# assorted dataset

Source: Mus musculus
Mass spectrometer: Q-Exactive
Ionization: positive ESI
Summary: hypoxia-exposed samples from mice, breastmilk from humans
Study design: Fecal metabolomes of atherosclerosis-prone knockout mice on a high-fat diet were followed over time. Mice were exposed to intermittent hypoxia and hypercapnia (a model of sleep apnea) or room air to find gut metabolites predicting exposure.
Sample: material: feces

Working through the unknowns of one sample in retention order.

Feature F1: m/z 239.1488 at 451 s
69.0703 5 C5H9+
71.0496 3
73.0289 4 C3H5O2+
89.0598 100 C4H9O2+
90.0632 5
91.0543 10 C7H7+
133.0864 36 C6H13O3+
148.9773 5
175.9856 10
176.9599 9
177.1126 5 C8H17O4+ loss of C2H6O2
195.1232 4 C8H19O5+ loss of C2H4O
198.1863 5
239.1495 7 C10H23O6+ precursor
Identity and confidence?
Tentatively pentaethylene glycol, OCCOCCOCCOCCOCCO or a related isomer (C10H22O6, [M+H]+). This scan alone may not settle the call. Confidence 0.53.
Candidates for C10H22O6 [M+H]+, with the chance of each: 0.46 pentaethylene glycol, OCCOCCOCCOCCOCCO; 0.54 other

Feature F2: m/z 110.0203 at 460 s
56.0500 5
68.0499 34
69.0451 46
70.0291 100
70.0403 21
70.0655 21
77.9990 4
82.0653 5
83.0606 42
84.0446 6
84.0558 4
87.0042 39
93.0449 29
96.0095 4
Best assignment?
Small ions: 70.0291 C3H4NO+.

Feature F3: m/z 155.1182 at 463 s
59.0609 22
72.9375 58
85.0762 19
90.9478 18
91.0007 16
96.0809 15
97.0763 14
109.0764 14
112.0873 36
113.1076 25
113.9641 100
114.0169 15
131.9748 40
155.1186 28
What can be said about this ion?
Ion formula probably C8H15N2O+.

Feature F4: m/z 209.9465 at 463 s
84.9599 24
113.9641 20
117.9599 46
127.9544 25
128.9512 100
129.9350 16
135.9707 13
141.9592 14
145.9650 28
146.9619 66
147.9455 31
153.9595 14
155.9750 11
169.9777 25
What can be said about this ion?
Likely inorganic or metal-containing ion. Confidence 0.80.

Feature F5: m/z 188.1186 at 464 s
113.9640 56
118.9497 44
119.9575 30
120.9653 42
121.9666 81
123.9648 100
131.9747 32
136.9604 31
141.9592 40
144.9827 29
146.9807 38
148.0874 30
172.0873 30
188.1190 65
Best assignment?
Ion formula probably C11H14N3+. The call may need more than this one scan. Some main peaks are unassigned, so the spectrum may be mixed.

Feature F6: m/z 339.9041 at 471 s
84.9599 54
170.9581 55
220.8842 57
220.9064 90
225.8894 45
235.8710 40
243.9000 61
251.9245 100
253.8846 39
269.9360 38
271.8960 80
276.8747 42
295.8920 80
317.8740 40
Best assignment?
Likely inorganic or metal-containing ion. Confidence 0.80.

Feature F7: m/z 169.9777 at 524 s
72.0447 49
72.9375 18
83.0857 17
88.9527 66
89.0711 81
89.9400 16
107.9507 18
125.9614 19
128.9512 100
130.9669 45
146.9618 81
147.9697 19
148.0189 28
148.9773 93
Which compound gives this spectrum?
Likely inorganic or metal-containing ion. Confidence 0.80.
